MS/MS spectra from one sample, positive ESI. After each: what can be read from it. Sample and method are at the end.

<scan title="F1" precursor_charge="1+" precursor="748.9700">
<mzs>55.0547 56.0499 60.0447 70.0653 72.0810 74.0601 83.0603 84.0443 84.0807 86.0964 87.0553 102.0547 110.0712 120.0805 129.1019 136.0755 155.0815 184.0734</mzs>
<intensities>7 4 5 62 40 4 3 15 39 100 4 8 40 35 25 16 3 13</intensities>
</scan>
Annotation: Low-mass fragments fit 136.0755 C8H10NO+, 129.1019 C6H13N2O+, 120.0805 C8H10N+, 110.0712 C5H8N3+, 102.0547 C4H8NO2+, 86.0964 C5H12N+, 84.0807 C5H10N+, 84.0443 C4H6NO+, 72.0810 C4H10N+, 70.0653 C4H8N+, 55.0547 C4H7+. tR 4.8 min.

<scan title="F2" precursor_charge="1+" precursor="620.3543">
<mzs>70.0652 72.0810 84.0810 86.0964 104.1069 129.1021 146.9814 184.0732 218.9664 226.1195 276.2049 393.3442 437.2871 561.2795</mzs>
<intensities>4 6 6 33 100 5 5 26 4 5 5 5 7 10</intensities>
<ion>"" "C4H10N+" "C5H10N+" "C5H12N+" "C5H14NO+" "" "" "C5H15NO4P+" "" "C8H21NO4P+" "" "" "" "C27H46O10P+ loss of C3H9N"</ion>
</scan>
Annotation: Ion formula probably C30H55NO10P+. (p = 0.74). tR 4.2 min.

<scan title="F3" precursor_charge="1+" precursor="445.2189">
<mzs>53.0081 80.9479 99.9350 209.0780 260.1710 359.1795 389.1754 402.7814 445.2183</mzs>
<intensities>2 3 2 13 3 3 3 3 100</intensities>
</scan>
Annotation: Ion formula probably C23H34NaO7+. A better scan would help confirm this. tR 4.7 min.

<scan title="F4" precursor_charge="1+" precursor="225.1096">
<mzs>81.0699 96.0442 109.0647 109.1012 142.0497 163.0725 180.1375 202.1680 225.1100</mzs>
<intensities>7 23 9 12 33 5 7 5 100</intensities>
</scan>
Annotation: Low-mass fragments fit 109.1012 C8H13+, 81.0699 C6H9+. tR 4.1 min.

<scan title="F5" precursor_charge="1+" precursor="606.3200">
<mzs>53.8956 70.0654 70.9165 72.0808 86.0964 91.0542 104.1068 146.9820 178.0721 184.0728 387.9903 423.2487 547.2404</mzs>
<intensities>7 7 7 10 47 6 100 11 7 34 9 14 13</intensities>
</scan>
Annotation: Low-mass fragments fit 104.1068 C5H14NO+, 91.0542 C7H7+, 86.0964 C5H12N+, 72.0808 C4H10N+, 70.0654 C4H8N+. tR 5.1 min.

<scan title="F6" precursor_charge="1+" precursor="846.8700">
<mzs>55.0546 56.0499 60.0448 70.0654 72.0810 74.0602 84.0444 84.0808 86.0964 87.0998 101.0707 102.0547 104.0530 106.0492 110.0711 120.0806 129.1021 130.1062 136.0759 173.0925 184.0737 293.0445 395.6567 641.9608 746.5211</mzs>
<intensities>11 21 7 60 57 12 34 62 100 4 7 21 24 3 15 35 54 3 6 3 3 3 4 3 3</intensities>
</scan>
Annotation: Low-mass fragments fit 136.0759 C8H10NO+, 129.1021 C6H13N2O+, 120.0806 C8H10N+, 110.0711 C5H8N3+, 102.0547 C4H8NO2+, 101.0707 C4H9N2O+, 86.0964 C5H12N+, 84.0808 C5H10N+, 84.0444 C4H6NO+, 74.0602 C3H8NO+, 72.0810 C4H10N+, 70.0654 C4H8N+, 60.0448 C2H6NO+, 56.0499 C3H6N+, 55.0546 C4H7+. tR 4.5 min.

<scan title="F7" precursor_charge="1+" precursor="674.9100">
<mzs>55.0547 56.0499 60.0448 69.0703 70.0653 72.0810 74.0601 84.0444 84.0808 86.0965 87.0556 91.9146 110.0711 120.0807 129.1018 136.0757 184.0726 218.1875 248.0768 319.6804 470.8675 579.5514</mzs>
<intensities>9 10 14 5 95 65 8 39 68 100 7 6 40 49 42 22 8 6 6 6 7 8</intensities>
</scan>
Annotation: Low-mass fragments fit 136.0757 C8H10NO+, 129.1018 C6H13N2O+, 120.0807 C8H10N+, 110.0711 C5H8N3+, 87.0556 C3H7N2O+, 86.0965 C5H12N+, 84.0808 C5H10N+, 84.0444 C4H6NO+, 74.0601 C3H8NO+, 72.0810 C4H10N+, 70.0653 C4H8N+, 69.0703 C5H9+, 60.0448 C2H6NO+, 56.0499 C3H6N+, 55.0547 C4H7+. tR 4.7 min.

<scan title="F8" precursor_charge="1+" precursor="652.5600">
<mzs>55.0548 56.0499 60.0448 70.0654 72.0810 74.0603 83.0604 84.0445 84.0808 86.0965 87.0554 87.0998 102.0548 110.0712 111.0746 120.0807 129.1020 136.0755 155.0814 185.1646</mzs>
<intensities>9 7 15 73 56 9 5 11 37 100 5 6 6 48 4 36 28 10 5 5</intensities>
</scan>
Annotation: Low-mass fragments fit 136.0755 C8H10NO+, 129.1020 C6H13N2O+, 120.0807 C8H10N+, 110.0712 C5H8N3+, 102.0548 C4H8NO2+, 87.0554 C3H7N2O+, 86.0965 C5H12N+, 84.0808 C5H10N+, 84.0445 C4H6NO+, 74.0603 C3H8NO+, 72.0810 C4H10N+, 70.0654 C4H8N+, 60.0448 C2H6NO+, 56.0499 C3H6N+, 55.0548 C4H7+. Ranked ion formulas (unconfirmed): C38H74N3O5+, score 0.44. tR 4.7 min.

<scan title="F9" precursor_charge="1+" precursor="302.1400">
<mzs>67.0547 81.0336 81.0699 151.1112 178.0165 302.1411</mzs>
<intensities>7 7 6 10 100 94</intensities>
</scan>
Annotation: Low-mass fragments fit 151.1112 C10H15O+, 81.0699 C6H9+, 81.0336 C5H5O+, 67.0547 C5H7+. Ranked ion formulas (unconfirmed): C14H24NO4S+, score 0.44; C17H21ClN3+, score 0.09. tR 4.4 min.

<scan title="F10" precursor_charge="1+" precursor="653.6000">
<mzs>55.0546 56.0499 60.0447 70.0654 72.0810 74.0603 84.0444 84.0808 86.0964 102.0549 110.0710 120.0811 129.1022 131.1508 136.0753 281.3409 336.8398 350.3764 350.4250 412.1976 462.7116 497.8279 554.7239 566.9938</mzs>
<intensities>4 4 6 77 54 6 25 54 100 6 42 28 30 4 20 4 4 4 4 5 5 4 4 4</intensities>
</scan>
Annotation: Low-mass fragments fit 136.0753 C8H10NO+, 129.1022 C6H13N2O+, 120.0811 C8H10N+, 110.0710 C5H8N3+, 102.0549 C4H8NO2+, 86.0964 C5H12N+, 84.0808 C5H10N+, 84.0444 C4H6NO+, 74.0603 C3H8NO+, 72.0810 C4H10N+, 70.0654 C4H8N+, 60.0447 C2H6NO+. tR 4.7 min.

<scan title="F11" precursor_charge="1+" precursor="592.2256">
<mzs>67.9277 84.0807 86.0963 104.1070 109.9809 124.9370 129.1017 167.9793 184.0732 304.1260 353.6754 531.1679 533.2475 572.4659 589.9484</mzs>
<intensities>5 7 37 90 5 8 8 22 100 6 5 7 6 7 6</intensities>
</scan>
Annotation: Low-mass fragments fit 129.1017 C6H13N2O+, 104.1070 C5H14NO+, 86.0963 C5H12N+, 84.0807 C5H10N+. Ranked ion formulas (unconfirmed): C29H35N3NaO9+, score 0.13. tR 4.5 min.

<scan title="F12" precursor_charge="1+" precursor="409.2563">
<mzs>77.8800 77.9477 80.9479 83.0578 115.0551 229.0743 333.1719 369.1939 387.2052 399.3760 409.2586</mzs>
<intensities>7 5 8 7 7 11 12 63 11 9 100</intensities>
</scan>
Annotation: Ion formula probably C23H37O6+. Another ion of the same compound would help confirm this. tR 4.4 min.

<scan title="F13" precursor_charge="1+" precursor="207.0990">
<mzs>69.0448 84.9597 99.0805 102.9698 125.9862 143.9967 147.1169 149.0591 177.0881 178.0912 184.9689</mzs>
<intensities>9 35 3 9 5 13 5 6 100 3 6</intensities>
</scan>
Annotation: Neutral losses: CH2O to 177.0881. Low-mass fragments fit 69.0448 C3H5N2+. tR 4.1 min.

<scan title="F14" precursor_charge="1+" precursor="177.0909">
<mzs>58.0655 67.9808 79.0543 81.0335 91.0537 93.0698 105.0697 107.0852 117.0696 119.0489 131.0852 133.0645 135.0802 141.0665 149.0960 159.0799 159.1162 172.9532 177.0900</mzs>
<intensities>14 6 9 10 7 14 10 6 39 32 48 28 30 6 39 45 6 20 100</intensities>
<ion>"" "" "C6H7+ loss of C5H6O2" "C5H5O+ loss of C6H8O" "C7H7+ loss of C4H6O2" "C7H9+ loss of C4H4O2" "C8H9+ loss of C3H4O2" "C8H11+ loss of C3H2O2" "C9H9+ loss of C2H4O2" "C8H7O+ loss of C3H6O" "C10H11+ loss of CH2O2" "C9H9O+ loss of C2H4O" "C9H11O+ loss of C2H2O" "" "C10H13O+ loss of CO" "C11H11O+ loss of H2O" "" "" "C11H13O2+ precursor"</ion>
</scan>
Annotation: Likely formula C11H12O2 ([M+H]+, ion C11H13O2+). (p = 0.81). tR 3.7 min.

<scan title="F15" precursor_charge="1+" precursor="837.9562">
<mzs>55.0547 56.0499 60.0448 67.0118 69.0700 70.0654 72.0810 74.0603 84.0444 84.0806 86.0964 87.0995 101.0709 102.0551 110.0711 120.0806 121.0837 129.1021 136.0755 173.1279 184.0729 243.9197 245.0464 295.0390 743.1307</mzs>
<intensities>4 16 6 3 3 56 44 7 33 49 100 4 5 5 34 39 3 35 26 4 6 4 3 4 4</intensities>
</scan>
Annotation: Low-mass fragments fit 136.0755 C8H10NO+, 129.1021 C6H13N2O+, 120.0806 C8H10N+, 110.0711 C5H8N3+, 102.0551 C4H8NO2+, 101.0709 C4H9N2O+, 86.0964 C5H12N+, 84.0806 C5H10N+, 84.0444 C4H6NO+, 74.0603 C3H8NO+, 72.0810 C4H10N+, 70.0654 C4H8N+, 60.0448 C2H6NO+, 56.0499 C3H6N+. tR 4.9 min.

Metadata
Source: Mus musculus
Acquired on: Q Exactive
Preparation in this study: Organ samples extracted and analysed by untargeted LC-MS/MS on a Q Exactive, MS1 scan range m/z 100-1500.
Sex: female
Material: thymus
Project: ABX 3D Mouse Plates 22-28
